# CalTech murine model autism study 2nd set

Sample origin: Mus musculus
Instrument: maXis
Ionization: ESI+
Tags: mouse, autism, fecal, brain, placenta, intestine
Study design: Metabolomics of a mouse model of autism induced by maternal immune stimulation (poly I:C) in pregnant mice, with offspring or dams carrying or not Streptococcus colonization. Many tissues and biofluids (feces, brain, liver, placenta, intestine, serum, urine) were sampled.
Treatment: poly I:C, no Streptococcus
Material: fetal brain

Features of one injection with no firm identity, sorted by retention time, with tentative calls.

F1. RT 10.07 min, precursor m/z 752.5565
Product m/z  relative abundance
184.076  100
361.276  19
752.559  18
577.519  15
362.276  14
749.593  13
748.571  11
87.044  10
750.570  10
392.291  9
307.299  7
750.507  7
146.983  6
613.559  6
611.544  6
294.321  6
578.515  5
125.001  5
Ion formula probably C43H79NO7P+.

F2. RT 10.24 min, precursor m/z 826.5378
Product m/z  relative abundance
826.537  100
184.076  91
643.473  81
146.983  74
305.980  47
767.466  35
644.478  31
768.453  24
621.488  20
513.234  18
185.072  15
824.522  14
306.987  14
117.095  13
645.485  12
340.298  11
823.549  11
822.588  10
A weak lead: PC 40:9;O, C48H78NO9P, [M+H-H2O]+.

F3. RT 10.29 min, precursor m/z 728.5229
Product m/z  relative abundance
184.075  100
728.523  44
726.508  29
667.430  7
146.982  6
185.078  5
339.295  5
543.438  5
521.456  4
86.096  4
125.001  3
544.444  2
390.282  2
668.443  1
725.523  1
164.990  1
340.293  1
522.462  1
Ion C40H75NO8P+, likely [M+H]+ of C40H74NO8P; structure open. Likely class: Glycerophospholipids.

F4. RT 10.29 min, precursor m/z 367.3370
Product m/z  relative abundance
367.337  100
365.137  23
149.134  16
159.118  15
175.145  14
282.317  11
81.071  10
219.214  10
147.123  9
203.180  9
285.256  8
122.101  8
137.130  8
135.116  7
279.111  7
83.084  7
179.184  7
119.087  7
Ion formula probably C27H43+.

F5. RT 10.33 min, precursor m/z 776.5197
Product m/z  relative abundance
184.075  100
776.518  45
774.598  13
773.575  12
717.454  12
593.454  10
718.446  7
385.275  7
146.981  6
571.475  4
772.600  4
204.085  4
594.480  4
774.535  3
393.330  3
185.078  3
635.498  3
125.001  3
Ion C44H75NO8P+, likely [M+H]+ of C44H74NO8P; structure open.

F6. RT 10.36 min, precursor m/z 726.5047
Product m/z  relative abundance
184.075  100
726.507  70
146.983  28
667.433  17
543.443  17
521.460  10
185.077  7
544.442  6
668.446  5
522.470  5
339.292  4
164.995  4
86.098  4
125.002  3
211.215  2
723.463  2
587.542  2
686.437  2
A weak lead: PC 32:4, C40H72NO8P, [M+H]+. This scan alone may not settle the call.

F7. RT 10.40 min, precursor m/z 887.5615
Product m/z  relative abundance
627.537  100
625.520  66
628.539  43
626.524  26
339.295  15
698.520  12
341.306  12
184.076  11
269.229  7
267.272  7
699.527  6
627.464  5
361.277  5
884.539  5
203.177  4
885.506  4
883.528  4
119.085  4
A weak lead: PI 38:4, C47H83O13P, [M+H]+.

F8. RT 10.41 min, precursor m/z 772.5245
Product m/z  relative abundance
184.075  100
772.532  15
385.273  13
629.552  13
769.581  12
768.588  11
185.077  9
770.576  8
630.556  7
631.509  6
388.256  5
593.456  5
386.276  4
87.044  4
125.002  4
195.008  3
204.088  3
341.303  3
Ion formula probably C45H75NO7P+.
